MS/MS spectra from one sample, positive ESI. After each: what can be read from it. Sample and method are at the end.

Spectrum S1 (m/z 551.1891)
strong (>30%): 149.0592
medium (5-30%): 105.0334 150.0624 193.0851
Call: Tentative composition C30H31O10+. A better scan would help confirm this. Estimated probability 0.83. Eluted at 6.7 min.

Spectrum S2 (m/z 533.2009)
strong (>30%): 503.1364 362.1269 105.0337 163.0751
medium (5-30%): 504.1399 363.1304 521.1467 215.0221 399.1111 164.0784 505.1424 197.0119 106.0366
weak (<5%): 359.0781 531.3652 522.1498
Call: Tentative composition C26H26FN8O4+. The call may need more than this one scan. Estimated probability 0.72. Eluted at 6.6 min.
Candidates for C26H25FN8O4 [M+H]+, with the chance of each: C#CCN(Cc1cc2c(=O)[nH]c(C)nc2cc1C)c1ccc(C(=O)NC(CCc2nn[nH]n2)C(=O)O)c(F)c1 (50%); not listed (50%)

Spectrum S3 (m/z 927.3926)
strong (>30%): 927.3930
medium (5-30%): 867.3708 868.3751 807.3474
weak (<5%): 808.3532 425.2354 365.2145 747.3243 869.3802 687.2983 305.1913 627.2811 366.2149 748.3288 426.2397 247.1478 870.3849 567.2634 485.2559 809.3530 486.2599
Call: Mass differences fit C2H4O2 to 867.3708, C6H12O6 to 747.3243. Eluted at 5.9 min.

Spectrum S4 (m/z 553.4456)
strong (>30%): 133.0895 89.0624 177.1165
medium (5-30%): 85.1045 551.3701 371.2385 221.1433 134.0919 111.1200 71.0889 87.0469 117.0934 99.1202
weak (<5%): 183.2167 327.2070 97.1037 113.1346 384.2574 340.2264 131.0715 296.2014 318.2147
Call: Tentative composition C28H61N2O8+. Another ion of the same compound would help confirm this. Estimated probability 0.88. Eluted at 7.3 min.

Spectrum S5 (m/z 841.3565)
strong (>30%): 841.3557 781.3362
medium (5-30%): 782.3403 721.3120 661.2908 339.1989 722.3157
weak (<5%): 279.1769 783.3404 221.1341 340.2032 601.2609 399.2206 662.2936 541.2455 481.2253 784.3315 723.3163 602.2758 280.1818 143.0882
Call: Mass differences fit C2H4O2 to 781.3362, C6H12O6 to 661.2908. Eluted at 5.7 min.

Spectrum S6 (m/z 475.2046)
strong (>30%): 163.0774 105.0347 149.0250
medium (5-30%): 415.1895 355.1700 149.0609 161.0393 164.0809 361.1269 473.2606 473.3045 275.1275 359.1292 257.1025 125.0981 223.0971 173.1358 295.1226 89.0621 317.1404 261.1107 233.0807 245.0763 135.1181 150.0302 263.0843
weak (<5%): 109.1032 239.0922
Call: Candidate ion formulas, none certain: C19H31N4O10+ (84% of fragment height). By mass alone: 135.1181 C10H15+. Eluted at 5.7 min.

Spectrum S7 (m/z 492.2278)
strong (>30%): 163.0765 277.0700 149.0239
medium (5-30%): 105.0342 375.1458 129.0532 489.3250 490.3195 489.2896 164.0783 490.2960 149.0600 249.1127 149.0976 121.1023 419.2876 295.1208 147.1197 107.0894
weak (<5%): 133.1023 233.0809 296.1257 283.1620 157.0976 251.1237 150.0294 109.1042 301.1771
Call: Tentative composition C25H34NO9+. Another ion of the same compound would help confirm this. Estimated probability 0.66. Eluted at 5.8 min.

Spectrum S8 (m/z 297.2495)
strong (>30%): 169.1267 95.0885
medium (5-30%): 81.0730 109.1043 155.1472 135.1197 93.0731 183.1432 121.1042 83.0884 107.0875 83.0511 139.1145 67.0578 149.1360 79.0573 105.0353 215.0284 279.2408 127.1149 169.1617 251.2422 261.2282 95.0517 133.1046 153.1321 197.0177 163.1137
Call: By mass alone: 83.0511 C5H7O+. Eluted at 7.0 min.

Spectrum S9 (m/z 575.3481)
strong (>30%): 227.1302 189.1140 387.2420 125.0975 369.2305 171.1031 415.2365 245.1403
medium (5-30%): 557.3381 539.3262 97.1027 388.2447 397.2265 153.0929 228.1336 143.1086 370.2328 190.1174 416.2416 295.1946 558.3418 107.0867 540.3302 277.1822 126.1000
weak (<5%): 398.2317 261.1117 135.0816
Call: Peaks explained: 227.1302 C12H19O4+, 189.1140 C9H17O4+. Tentative composition C29H51O11+. Eluted at 5.7 min.

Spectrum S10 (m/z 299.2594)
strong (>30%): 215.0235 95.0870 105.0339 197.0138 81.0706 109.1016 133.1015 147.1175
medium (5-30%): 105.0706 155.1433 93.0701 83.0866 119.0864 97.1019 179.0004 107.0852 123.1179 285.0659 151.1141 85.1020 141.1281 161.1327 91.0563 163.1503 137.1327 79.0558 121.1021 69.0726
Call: Ion C18H35O3+, likely [M+H]+ of C18H34O3; structure open. Class: Fatty Acyls. A better scan would help confirm this. Estimated probability 0.78. Eluted at 6.1 min.
Candidates for C18H34O3 [M+H]+, with the chance of each: 9-Oxooctadecanoic acid, CCCCCCCCCC(=O)CCCCCCCC(=O)O (41%); 10-Oxooctadecanoic acid, CCCCCCCCC(=O)CCCCCCCCC(=O)O (5%); FA 18:1+1O, CCCCCCCCC1OC1CCCCCCCC(=O)O (4%); not listed (50%)

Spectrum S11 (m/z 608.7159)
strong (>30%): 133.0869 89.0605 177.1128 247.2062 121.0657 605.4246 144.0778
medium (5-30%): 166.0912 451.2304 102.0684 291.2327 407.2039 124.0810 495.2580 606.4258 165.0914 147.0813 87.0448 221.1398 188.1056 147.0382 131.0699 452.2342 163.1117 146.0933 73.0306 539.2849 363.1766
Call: By mass alone: 89.0605 C4H9O2+, 87.0448 C4H7O2+, 73.0306 C3H5O2+. Often a marker: 89.0605 (polyethylene glycol unit); isomers are possible. Eluted at 6.9 min.

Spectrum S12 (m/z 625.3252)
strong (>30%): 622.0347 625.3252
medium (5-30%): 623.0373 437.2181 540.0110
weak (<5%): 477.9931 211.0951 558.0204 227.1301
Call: Tentative composition C30H50NaO12+. A better scan would help confirm this. Some main peaks are unassigned, so the spectrum may be mixed. Eluted at 5.8 min.

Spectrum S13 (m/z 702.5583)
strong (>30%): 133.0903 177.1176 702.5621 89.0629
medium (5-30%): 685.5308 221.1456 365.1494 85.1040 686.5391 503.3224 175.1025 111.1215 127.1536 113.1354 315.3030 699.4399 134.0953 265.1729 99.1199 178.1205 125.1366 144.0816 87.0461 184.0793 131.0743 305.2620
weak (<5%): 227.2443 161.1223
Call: Mass differences fit NH3 to 685.5308. By mass alone: 87.0461 C4H7O2+. Eluted at 7.2 min.

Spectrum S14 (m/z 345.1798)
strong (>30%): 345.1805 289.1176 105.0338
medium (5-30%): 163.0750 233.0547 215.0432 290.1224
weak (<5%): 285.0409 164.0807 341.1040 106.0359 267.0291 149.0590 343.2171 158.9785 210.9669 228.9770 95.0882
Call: Main product ions: 289.1176 C11H23NaO5P+, 105.0338 C7H5O+. Ion C15H31NaO5P+, likely [M+Na]+ of C15H31O5P; structure open. Class: Organic phosphonic acids and derivatives. Estimated probability 0.75. Eluted at 6.5 min.
Candidates for C15H31O5P [M+Na]+, with the chance of each: butyl 3-dibutoxyphosphorylpropanoate, CCCCOC(=O)CCP(=O)(OCCCC)OCCCC (46%); butyl 2-dibutoxyphosphorylpropanoate, CCCCOC(=O)C(C)P(=O)(OCCCC)OCCCC (7%); not listed (47%)

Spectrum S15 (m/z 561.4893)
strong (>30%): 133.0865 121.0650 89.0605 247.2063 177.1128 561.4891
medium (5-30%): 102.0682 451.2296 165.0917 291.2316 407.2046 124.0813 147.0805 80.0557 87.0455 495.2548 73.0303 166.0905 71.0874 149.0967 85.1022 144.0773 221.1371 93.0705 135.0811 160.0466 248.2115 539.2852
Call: Fragments: 291.2316 C19H31O2+, 247.2063 C17H27O+, 165.0917 C10H13O2+, 147.0805 C10H11O+, 121.0650 C8H9O+, 87.0455 C4H7O2+. Tentative composition C36H65O4+. Estimated probability 0.64. Eluted at 6.9 min.

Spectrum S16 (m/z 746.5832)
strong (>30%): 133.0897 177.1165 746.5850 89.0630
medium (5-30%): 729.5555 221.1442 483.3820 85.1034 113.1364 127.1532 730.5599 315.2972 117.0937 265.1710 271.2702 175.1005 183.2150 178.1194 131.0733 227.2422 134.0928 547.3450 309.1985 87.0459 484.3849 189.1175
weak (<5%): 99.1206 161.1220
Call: Mass differences fit NH3 to 729.5555. By mass alone: 87.0459 C4H7O2+, 85.1034 C6H13+. Eluted at 7.3 min.

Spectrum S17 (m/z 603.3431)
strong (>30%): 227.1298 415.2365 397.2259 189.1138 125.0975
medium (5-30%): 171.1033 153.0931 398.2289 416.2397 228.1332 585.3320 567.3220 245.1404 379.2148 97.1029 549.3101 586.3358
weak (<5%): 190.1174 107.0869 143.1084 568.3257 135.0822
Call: Peaks explained: 415.2365 C21H35O8+, 397.2259 C21H33O7+, 227.1298 C12H19O4+, 189.1138 C9H17O4+, 171.1033 C9H15O3+, 125.0975 C8H13O+. Tentative composition C30H51O12+. Eluted at 5.8 min.

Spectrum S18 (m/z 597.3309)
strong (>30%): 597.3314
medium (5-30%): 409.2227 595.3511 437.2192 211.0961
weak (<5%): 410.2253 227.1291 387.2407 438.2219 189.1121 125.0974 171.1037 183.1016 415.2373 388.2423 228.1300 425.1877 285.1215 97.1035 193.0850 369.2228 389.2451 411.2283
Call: Main product ions: 437.2192 C21H34NaO8+, 415.2373 C21H35O8+, 189.1121 C9H17O4+, 171.1037 C9H15O3+, 125.0974 C8H13O+. Tentative composition C29H50NaO11+. Eluted at 5.7 min.

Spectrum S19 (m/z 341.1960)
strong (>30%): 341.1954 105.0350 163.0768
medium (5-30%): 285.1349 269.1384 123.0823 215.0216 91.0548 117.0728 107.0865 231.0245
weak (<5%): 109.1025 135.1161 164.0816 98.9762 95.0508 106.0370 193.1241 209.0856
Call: Mass differences fit C4H8 to 285.1349. By mass alone: 109.1025 C8H13+, 107.0865 C8H11+. Eluted at 5.9 min.

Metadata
Sample origin: Homo sapiens
MS platform: maXis
Preparation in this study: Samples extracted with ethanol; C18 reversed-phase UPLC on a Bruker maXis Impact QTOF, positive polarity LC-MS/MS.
Material: oral cavity swab
Clinical group: healthy late preterm infant
Method: C18 RP-UPLC maXis Impact positive mode
Keywords: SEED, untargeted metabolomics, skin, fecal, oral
